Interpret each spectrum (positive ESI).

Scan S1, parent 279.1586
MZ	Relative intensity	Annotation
149.0234	1.00	C8H5O3+ (C8H18O lost)
Annotation?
[M+H]+ of C16H22O4; probably Dibutyl phthalate, CCCCOC(=O)c1ccccc1C(=O)OCCCC or a near isomer. This scan alone may not settle the call. Confidence 0.71. tR 18.0 min.
Candidates for C16H22O4 [M+H]+, with the chance of each: 71% Dibutyl phthalate, CCCCOC(=O)c1ccccc1C(=O)OCCCC | 4% Diisobutyl phthalate, CC(C)COC(=O)c1ccccc1C(=O)OCC(C)C | 3% Octyl hydrogen phthalate, CCCCCCCCOC(=O)c1ccccc1C(=O)O | 22% not listed

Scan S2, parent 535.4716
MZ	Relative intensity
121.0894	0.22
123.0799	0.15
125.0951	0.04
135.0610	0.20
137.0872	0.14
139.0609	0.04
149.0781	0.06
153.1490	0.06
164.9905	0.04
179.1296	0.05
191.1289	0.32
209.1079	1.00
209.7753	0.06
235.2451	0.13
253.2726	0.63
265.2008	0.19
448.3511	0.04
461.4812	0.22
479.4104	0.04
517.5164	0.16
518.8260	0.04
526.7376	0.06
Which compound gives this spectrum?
Tentative composition C34H63O4+. This scan alone may not settle the call. Much of the strong signal is not assigned to this ion. tR 18.1 min.

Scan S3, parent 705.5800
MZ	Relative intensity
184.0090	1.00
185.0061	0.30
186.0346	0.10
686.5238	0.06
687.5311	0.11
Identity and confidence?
Tentative composition C40H82O7P+. This scan alone may not settle the call. tR 18.4 min.

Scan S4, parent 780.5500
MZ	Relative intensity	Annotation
146.9819	0.59	C2H5NaO4P+
465.2368	0.03
575.5032	0.32	C37H67O4+
597.4854	1.00
721.4772	0.64	C39H71NaO8P+ (C3H9N lost)
780.5521	0.35	precursor
Annotation?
Ion C42H80NNaO8P+, likely [M+Na]+ of C42H80NO8P; structure open. Likely class: Glycerophospholipids. Confidence 0.83. tR 18.9 min.

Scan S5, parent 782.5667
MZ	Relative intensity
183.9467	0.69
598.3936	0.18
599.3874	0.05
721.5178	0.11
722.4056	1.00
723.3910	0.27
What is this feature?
Tentative composition C44H81NO8P+. This scan alone may not settle the call. Much of the strong signal is not assigned to this ion. tR 18.9 min.

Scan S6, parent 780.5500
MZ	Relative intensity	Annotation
146.9817	0.63	C2H5NaO4P+
151.0240	0.03
184.0727	0.04
252.0403	0.03
445.1297	0.03
575.5024	0.32
597.4848	1.00
721.4767	0.67	C39H71NaO8P+ (C3H9N lost)
780.5519	0.43	precursor
Annotation?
Ion C42H80NNaO8P+, likely [M+Na]+ of C42H80NO8P; structure open. Confidence 0.82. tR 19.0 min.

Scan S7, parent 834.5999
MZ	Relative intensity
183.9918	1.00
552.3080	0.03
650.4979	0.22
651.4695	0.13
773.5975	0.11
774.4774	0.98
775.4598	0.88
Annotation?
Tentative composition C48H85NO8P+. This scan alone may not settle the call. Much of the strong signal is not assigned to this ion. tR 19.7 min.

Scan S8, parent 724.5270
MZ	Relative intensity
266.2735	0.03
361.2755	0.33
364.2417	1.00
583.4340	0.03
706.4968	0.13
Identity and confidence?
Tentative composition C41H75NO7P+. tR 20.0 min.

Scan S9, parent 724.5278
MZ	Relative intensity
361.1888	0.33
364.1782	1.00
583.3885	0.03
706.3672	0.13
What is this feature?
Tentative composition C41H75NO7P+. This scan alone may not settle the call. tR 20.2 min.

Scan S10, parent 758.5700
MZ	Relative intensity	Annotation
184.0365	1.00	C4H11NO5P+
574.4554	0.08
633.5240	0.04
634.5096	0.03
697.5839	0.08
698.4867	0.61	C39H71O8P+•
699.4559	0.20
Which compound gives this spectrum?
Tentative composition C42H81NO8P+. This scan alone may not settle the call. Confidence 0.62. tR 20.3 min.

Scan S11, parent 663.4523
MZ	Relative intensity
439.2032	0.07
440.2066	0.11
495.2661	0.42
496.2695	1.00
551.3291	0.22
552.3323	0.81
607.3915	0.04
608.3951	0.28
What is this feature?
[M+H]+ of C42H63O4P, probably Tris(2,4-di-tert-butylphenyl)phosphate, CC(C)(C)c1ccc(OP(=O)(Oc2ccc(C(C)(C)C)cc2C(C)(C)C)Oc2ccc(C(C)(C)C)cc2C(C)(C)C)c(C(C)(C)C)c1. tR 20.9 min.

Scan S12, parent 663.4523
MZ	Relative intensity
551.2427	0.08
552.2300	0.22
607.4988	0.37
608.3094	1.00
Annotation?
The ion is C42H64O4P+. This scan alone may not settle the call. Much of the strong signal is not assigned to this ion. tR 21.0 min.

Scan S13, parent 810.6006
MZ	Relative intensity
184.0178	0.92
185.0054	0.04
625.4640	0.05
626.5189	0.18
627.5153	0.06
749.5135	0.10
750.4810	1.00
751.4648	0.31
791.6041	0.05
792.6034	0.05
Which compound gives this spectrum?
Tentative composition C46H85NO8P+. Much of the strong signal is not assigned to this ion. tR 21.1 min.

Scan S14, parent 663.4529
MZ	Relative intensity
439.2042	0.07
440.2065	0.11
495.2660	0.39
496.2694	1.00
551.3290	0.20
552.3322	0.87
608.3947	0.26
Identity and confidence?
[M+H]+ of C42H63O4P, probably Tris(2,4-di-tert-butylphenyl)phosphate, CC(C)(C)c1ccc(OP(=O)(Oc2ccc(C(C)(C)C)cc2C(C)(C)C)Oc2ccc(C(C)(C)C)cc2C(C)(C)C)c(C(C)(C)C)c1. tR 21.1 min.

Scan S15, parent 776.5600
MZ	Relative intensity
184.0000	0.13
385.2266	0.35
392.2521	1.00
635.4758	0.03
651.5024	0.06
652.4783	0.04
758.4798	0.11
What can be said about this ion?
Tentative composition C45H79NO7P+. This scan alone may not settle the call. tR 21.4 min.

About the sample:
Mass spectrometer: LTQ Velos ETD
Sample metadata: run type: pooled QC; method: LC-MS/MS lipidomics, positive mode
Title: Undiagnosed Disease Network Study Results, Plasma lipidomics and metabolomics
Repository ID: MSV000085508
